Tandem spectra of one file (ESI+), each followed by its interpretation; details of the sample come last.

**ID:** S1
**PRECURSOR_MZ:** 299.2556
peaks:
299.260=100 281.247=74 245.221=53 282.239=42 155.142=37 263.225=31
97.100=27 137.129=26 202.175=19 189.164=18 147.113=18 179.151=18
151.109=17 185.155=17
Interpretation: Main product ions: 281.247 C18H33O2+, 185.155 C11H21O2+, 155.142 C10H19O+, 97.100 C7H13+. Best ion formula, uncertain: C18H35O3+. Some main peaks are unassigned, so the spectrum may be mixed. RT 6.7 min.

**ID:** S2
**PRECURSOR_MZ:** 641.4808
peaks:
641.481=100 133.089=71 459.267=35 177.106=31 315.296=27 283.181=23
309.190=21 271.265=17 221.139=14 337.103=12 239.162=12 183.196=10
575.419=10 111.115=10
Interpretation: Best ion formula, uncertain: C33H69O11+. This scan alone may not settle the call. RT 6.7 min.

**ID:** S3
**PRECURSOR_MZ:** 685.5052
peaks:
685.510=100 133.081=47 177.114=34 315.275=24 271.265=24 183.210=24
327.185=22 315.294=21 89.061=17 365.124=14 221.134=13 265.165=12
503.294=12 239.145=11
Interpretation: Composition C35H73O12+; not identified further. This scan alone may not settle the call. RT 6.7 min.

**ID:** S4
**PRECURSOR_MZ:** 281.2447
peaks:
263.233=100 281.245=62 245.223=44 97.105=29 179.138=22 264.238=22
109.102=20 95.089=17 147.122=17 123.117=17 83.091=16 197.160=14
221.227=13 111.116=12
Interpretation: Composition C18H33O2+; not identified further. This scan alone may not settle the call. RT 6.8 min.

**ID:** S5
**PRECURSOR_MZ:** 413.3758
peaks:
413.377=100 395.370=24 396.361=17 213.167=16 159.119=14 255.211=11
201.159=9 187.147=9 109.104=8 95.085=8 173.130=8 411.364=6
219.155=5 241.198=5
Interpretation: Assigned ions: 395.370 C29H47+, 255.211 C19H27+, 187.147 C14H19+, 95.085 C7H11+. Composition C29H49O+; not identified further. RT 6.8 min.

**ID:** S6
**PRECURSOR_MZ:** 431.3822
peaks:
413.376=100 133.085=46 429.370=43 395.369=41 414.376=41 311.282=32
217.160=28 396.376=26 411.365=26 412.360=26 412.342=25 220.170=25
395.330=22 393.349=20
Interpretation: Best ion formula, uncertain: C29H51O2+. This scan alone may not settle the call. Some main peaks are unassigned, so the spectrum may be mixed. RT 6.8 min.

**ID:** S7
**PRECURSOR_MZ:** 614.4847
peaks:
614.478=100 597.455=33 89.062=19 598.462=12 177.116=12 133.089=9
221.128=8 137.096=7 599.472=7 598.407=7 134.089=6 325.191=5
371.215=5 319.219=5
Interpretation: Best ion formula, uncertain: C31H68NO10+. This scan alone may not settle the call. RT 6.8 min.

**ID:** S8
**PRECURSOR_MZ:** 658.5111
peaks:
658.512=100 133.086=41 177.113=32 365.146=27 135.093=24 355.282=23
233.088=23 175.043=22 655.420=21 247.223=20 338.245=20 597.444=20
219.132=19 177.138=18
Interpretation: Best ion formula, uncertain: C33H72NO11+. This scan alone may not settle the call. RT 6.8 min.

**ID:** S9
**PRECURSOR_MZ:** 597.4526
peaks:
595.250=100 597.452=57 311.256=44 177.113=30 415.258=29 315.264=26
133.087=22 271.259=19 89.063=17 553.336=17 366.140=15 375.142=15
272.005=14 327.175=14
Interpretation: Best ion formula, uncertain: C31H65O10+. This scan alone may not settle the call. Some main peaks are unassigned, so the spectrum may be mixed. RT 6.9 min.

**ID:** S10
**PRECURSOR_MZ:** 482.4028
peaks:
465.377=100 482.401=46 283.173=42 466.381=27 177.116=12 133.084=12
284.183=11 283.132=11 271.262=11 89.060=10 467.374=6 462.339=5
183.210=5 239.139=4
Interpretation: Ion C25H56NO7+, likely [M+NH4]+ of C25H52O7; structure open. Class: Organooxygen compounds. Confidence 0.85. RT 6.9 min.
Candidates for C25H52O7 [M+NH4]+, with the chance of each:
CCCCCCCCCCCCCOCCOCCOCCOCCOCCOCCO, p=0.33
CC(C)CCCCCCCCCCOCCOCCOCCOCCOCCOCCO, p=0.15
not listed, p=0.52

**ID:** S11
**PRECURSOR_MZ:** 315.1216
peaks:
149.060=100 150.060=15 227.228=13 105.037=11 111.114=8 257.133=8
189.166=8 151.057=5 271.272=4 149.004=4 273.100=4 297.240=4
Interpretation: [M+H]+ of C18H18O5; best candidate, uncertain: Diethylene glycol dibenzoate, O=C(OCCOCCOC(=O)c1ccccc1)c1ccccc1. This scan alone may not settle the call. Confidence 0.62. RT 6.9 min.
Candidates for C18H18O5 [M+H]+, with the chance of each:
Diethylene glycol dibenzoate, O=C(OCCOCCOC(=O)c1ccccc1)c1ccccc1, p=0.62
not listed, p=0.38

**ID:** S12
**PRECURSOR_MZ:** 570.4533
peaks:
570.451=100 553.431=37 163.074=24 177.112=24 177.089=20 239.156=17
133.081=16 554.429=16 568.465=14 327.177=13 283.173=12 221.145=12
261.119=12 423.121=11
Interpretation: Composition C29H64NO9+; not identified further. This scan alone may not settle the call. RT 6.9 min.

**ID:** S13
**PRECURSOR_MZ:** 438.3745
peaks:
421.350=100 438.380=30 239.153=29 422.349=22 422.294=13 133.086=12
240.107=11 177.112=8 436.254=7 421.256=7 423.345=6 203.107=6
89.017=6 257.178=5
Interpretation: Best ion formula, uncertain: C23H52NO6+. This scan alone may not settle the call. Confidence 0.76. RT 6.9 min.

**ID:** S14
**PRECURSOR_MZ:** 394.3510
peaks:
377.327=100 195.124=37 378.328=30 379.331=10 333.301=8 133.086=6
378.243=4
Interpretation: Ion C21H48NO5+, likely [M+NH4]+ of C21H44O5; structure open. Class: Organooxygen compounds. This scan alone may not settle the call. Confidence 0.92. RT 6.9 min.
Candidates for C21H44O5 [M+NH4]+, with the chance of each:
2-[2-[2-(2-tridecoxyethoxy)ethoxy]ethoxy]ethanol, CCCCCCCCCCCCCOCCOCCOCCOCCO, p=0.21
2-[2-[2-[2-(11-methyldodecoxy)ethoxy]ethoxy]ethoxy]ethanol, CC(C)CCCCCCCCCCOCCOCCOCCOCCO, p=0.09
CCCCCCCCCC(C)CCOCCOCCOCCOCCO (in silico), p=0.03
not listed, p=0.67

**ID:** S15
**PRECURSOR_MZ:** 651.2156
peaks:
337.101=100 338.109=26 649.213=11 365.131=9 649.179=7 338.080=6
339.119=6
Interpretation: Best ion formula, uncertain: C36H36NaO10+. Confidence 0.57. RT 6.9 min.

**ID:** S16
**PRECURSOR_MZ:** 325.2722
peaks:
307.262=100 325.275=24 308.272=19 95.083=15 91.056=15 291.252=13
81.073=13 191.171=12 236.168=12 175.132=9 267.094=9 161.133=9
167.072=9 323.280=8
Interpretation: Assigned ions: 307.262 C20H35O2+, 175.132 C9H19O3+, 161.133 C12H17+. Best ion formula, uncertain: C20H37O3+. Confidence 0.81. RT 6.9 min.

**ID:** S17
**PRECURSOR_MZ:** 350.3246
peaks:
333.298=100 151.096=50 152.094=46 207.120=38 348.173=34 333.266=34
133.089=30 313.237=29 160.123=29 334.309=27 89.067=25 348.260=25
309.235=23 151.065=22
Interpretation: Best ion formula, uncertain: C19H44NO4+. This scan alone may not settle the call. RT 7.0 min.

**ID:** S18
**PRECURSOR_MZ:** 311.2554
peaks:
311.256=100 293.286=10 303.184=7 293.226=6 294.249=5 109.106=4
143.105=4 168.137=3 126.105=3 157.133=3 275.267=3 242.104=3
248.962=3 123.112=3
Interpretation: Best ion formula, uncertain: C19H35O3+. This scan alone may not settle the call. RT 7.0 min.

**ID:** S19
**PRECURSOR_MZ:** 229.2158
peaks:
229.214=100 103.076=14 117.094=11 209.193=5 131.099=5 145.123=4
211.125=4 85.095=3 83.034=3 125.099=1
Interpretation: Assigned ions: 145.123 C8H17O2+, 103.076 C5H11O2+. Ion C14H29O2+, likely [M+H]+ of C14H28O2; structure open. RT 7.0 min.

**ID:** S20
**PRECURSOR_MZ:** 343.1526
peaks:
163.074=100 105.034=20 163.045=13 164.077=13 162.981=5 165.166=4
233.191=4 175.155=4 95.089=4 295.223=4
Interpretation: [M+H]+ of C20H22O5; best candidate, uncertain: Di(propylene glycol) dibenzoate, CC(COCC(C)OC(=O)c1ccccc1)OC(=O)c1ccccc1. This scan alone may not settle the call. Confidence 0.56. RT 7.0 min.
Candidates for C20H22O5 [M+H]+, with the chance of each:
Di(propylene glycol) dibenzoate, CC(COCC(C)OC(=O)c1ccccc1)OC(=O)c1ccccc1, p=0.56
2-(2-benzoyloxypropoxy)propyl benzoate, CC(COC(=O)c1ccccc1)OCC(C)OC(=O)c1ccccc1, p=0.07
3-(3-benzoyloxypropoxy)propyl benzoate, O=C(OCCCOCCCOC(=O)c1ccccc1)c1ccccc1, p=0.06
not listed, p=0.31

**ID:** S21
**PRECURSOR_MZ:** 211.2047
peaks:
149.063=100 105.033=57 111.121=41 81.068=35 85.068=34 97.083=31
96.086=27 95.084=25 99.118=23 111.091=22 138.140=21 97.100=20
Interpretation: Composition C14H27O+; not identified further. This scan alone may not settle the call. Some main peaks are unassigned, so the spectrum may be mixed. RT 7.0 min.

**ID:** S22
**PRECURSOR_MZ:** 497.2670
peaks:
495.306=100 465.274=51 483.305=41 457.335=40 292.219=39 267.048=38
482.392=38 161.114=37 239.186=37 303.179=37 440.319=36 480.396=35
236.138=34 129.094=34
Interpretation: Best ion formula, uncertain: C24H42NaO9+. Another ion of the same compound would help confirm this. Some main peaks are unassigned, so the spectrum may be mixed. RT 7.0 min.

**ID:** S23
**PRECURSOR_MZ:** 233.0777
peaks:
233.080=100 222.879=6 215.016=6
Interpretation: Best ion formula, uncertain: C11H14NaO4+. This scan alone may not settle the call. RT 7.0 min.

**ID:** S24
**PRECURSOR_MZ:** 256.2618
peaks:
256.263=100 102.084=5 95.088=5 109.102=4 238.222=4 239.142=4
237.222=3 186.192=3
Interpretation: Best ion formula, uncertain: C16H34NO+. This scan alone may not settle the call. RT 7.1 min.

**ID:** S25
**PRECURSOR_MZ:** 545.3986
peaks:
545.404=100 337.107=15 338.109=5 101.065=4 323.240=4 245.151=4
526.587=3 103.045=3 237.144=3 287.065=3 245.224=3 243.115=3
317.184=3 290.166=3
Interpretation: Best ion formula, uncertain: C28H58NaO8+. Another ion of the same compound would help confirm this. RT 7.1 min.

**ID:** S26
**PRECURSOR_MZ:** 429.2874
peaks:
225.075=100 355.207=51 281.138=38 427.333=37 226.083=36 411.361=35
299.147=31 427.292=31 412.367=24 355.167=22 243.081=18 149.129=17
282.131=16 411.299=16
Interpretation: Best ion formula, uncertain: C23H41O7+. This scan alone may not settle the call. Some main peaks are unassigned, so the spectrum may be mixed. RT 7.1 min.

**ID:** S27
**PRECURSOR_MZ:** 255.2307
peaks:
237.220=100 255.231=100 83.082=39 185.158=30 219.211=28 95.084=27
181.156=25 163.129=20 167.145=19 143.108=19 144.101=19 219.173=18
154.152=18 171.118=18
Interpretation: Main product ions: 237.220 C16H29O+, 219.211 C16H27+, 95.084 C7H11+. A weak lead: FA 16:1, C16H30O2, [M+H]+. Some main peaks are unassigned, so the spectrum may be mixed. RT 7.2 min.

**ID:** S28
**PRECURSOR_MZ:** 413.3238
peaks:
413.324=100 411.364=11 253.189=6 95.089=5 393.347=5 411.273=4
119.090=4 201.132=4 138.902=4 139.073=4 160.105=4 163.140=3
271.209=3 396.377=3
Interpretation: Best ion formula, uncertain: C24H45O5+. This scan alone may not settle the call. RT 7.2 min.

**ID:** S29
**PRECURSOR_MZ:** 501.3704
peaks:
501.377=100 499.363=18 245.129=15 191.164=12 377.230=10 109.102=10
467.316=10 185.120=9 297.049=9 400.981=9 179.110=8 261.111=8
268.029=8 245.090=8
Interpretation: Best ion formula, uncertain: C26H54NaO7+. Another ion of the same compound would help confirm this. RT 7.2 min.

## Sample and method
Organism: Homo sapiens
Mass spectrometer: maXis
Preparation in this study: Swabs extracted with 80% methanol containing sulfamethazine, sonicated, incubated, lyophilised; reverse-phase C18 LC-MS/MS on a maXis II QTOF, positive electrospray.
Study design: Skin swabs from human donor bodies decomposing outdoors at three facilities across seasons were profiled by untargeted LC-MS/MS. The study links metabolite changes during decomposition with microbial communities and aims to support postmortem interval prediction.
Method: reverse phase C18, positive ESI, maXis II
Treatment: decomposition of donor body outdoors
Clinical group: deceased
Extract: 80% methanol
Material: skin swab
Study: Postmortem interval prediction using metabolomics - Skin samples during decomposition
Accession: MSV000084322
